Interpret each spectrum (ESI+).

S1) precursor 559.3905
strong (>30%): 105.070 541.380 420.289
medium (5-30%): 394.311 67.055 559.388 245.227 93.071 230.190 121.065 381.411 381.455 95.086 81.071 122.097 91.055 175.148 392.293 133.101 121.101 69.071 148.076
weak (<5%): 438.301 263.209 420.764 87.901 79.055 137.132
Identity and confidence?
Losses from the precursor: H2O to 541.380. Formula candidates: C36H51N2O3+ (88% of fragment height). Under C36H51N2O3+: peaks explained: 541.380 C36H49N2O2+, 438.301 C28H40NO3+, 420.289 C28H38NO2+, 394.311 C27H40NO+, 245.227 C18H29+, 230.190 C16H24N+, 175.148 C13H19+, 148.076 C9H10NO+, 133.101 C10H13+, 122.097 C8H12N+, 121.101 C9H13+, 121.065 C8H9O+, 105.070 C8H9+, 95.086 C7H11+, 93.071 C7H9+, 91.055 C7H7+, 81.071 C6H9+, 79.055 C6H7+, 69.071 C5H9+, 67.055 C5H7+. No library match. Retention time: 5.9 min.

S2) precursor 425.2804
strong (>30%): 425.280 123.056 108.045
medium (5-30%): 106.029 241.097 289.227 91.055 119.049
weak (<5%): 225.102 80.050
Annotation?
Best ion formula, uncertain: C26H37N2O3+. Confidence 0.58. Retention time: 5.9 min.
Peak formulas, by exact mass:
  80.050 C5H6N+
  91.055 C7H7+
  106.029 C6H4NO+
  108.045 C6H6NO+
  119.049 C8H7O+
  123.056 C6H7N2O+
  225.102 C14H13N2O+
  241.097 C14H13N2O2+
  289.227 C18H29N2O+
  425.280 precursor

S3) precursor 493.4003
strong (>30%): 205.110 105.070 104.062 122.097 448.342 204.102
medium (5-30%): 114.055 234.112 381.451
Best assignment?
Best ion formula, uncertain: C29H53N2O4+. Confidence 0.55. Retention time: 6.0 min.
Peak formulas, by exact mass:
  104.062 C8H8+•
  105.070 C8H9+
  114.055 C5H8NO2+
  122.097 C8H12N+
  204.102 C12H14NO2+
  205.110 C12H15NO2+•
  234.112 C13H16NO3+
  448.342 C27H46NO4+ (C2H7N lost)

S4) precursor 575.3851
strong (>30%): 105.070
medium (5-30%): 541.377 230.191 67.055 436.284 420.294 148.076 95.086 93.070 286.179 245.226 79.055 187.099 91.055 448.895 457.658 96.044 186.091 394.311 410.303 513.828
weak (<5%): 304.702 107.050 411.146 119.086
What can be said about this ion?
Low-mass fragments fit 105.070 C8H9+, 95.086 C7H11+, 93.070 C7H9+, 91.055 C7H7+, 79.055 C6H7+, 67.055 C5H7+. Formula candidates: C36H51N2O4+ (84% of fragment height). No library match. Retention time: 6.0 min.

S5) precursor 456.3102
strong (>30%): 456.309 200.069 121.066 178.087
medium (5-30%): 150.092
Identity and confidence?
Low-mass fragments fit 150.092 C9H12NO+, 121.066 C8H9O+. No formula scored well. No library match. Retention time: 6.3 min.

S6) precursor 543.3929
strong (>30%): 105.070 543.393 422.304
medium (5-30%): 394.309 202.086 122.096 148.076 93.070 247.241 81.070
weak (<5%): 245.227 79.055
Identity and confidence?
Ion C36H51N2O2+, likely [M+H]+ of C36H50N2O2; structure open. Confidence 0.81. Retention time: 6.3 min.
Peak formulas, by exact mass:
  79.055 C6H7+
  81.070 C6H9+
  93.070 C7H9+
  105.070 C8H9+
  122.096 C8H12N+
  148.076 C9H10NO+
  202.086 C12H12NO2+
  245.227 C18H29+
  247.241 C18H31+
  422.304 C28H40NO2+
  543.393 precursor

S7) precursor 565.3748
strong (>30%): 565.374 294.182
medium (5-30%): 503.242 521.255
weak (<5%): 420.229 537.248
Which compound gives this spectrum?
Best ion formula, uncertain: C36H50N2NaO2+. Another ion of the same compound would help confirm this. Confidence 0.80. Retention time: 6.3 min.
Peak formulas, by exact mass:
  294.182 C18H25NNaO+
  420.229 C28H31NNaO+
  565.374 precursor

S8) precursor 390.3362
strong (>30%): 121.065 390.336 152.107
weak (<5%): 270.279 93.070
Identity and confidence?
Tentatively N-[2-(4-hydroxyphenyl)ethyl]-N-methylhexadecanamide, CCCCCCCCCCCCCCCC(=O)N(C)CCc1ccc(O)cc1 or a related isomer (C25H43NO2, [M+H]+). Confidence 0.51. Retention time: 6.3 min.
Peak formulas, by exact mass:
  93.070 C7H9+
  121.065 C8H9O+
  152.107 C9H14NO+
  270.279 C17H36NO+
  390.336 precursor
Chance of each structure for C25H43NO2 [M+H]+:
  N-[2-(4-hydroxyphenyl)ethyl]-N-methylhexadecanamide, CCCCCCCCCCCCCCCC(=O)N(C)CCc1ccc(O)cc1 42%
  none of these 58%

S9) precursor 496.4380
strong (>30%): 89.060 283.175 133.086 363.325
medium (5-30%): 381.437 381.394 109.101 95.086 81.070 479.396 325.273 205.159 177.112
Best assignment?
Low-mass fragments fit 109.101 C8H13+, 95.086 C7H11+, 89.060 C4H9O2+, 81.070 C6H9+. Commonly read as 89.060 (polyethylene glycol unit), though other structures fit. No formula scored well. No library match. Retention time: 6.4 min.

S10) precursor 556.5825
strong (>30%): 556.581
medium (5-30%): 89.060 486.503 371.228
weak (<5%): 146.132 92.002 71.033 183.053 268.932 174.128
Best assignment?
Low-mass fragments fit 174.128 C12H16N+, 89.060 C4H9O2+. Commonly read as 89.060 (polyethylene glycol unit), though other structures fit. No formula scored well. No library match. Retention time: 6.5 min.

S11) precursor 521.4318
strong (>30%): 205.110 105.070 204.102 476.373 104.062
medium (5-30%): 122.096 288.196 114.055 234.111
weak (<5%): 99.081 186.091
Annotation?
Losses from the precursor: C2H7N to 476.373. Formula candidates: C31H57N2O4+ (75% of fragment height). Under C31H57N2O4+: main product ions: 476.373 C29H50NO4+, 204.102 C12H14NO2+, 186.091 C12H12NO+, 122.096 C8H12N+, 114.055 C5H8NO2+, 105.070 C8H9+, 99.081 C6H11O+. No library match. Retention time: 6.5 min.

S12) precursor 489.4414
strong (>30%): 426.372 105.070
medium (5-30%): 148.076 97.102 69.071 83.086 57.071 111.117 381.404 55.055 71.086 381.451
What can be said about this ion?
Formula candidates: C31H57N2O2+ (83% of fragment height). If right, neutral C31H56N2O2, [M+H]+. Under C31H57N2O2+: peaks explained: 426.372 C29H48NO+, 148.076 C9H10NO+, 111.117 C8H15+, 105.070 C8H9+, 97.102 C7H13+, 83.086 C6H11+, 71.086 C5H11+, 69.071 C5H9+, 57.071 C4H9+, 55.055 C4H7+. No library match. Retention time: 6.5 min.

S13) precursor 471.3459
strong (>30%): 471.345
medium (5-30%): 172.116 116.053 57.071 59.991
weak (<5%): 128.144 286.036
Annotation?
Best ion formula, uncertain: C30H47O4+. This scan alone may not settle the call. Retention time: 6.5 min.

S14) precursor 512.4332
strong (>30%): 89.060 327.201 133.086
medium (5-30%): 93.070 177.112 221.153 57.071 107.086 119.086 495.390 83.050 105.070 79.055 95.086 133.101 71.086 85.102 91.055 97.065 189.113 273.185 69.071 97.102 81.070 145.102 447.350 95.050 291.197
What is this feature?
Low-mass fragments fit 145.102 C11H13+, 133.101 C10H13+, 119.086 C9H11+, 107.086 C8H11+, 105.070 C8H9+, 97.102 C7H13+, 95.086 C7H11+, 95.050 C6H7O+, 93.070 C7H9+, 91.055 C7H7+, 89.060 C4H9O2+, 85.102 C6H13+, 83.050 C5H7O+, 81.070 C6H9+, 79.055 C6H7+, 71.086 C5H11+, 69.071 C5H9+, 57.071 C4H9+. Commonly read as 89.060 (polyethylene glycol unit), though other structures fit. No formula scored well. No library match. Retention time: 6.6 min.

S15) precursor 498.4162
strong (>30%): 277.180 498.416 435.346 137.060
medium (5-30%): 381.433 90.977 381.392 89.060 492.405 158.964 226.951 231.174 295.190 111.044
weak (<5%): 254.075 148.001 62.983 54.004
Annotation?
Low-mass fragments fit 89.060 C4H9O2+. Formula candidates: C29H56NO5+ (43% of fragment height). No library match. Retention time: 6.6 min.

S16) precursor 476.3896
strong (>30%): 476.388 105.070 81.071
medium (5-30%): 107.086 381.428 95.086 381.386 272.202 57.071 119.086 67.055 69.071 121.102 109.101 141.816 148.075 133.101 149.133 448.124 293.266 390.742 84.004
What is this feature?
Formula candidates: C33H50NO+ (74% of fragment height). If right, neutral C33H49NO, [M+H]+. Under C33H50NO+: fragment formulas: 272.202 C18H26NO+, 149.133 C11H17+, 148.075 C9H10NO+, 133.101 C10H13+, 121.102 C9H13+, 119.086 C9H11+, 109.101 C8H13+, 107.086 C8H11+, 105.070 C8H9+, 95.086 C7H11+, 81.071 C6H9+, 69.071 C5H9+, 67.055 C5H7+, 57.071 C4H9+. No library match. Retention time: 7.0 min.

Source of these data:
Sample origin: Limonia acidissima
Instrument: Q Exactive
Method: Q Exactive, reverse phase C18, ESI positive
Material: leaves
Extract: ethyl acetate (100%)
Project: sdiv ecometabolomics toydataset
Accession: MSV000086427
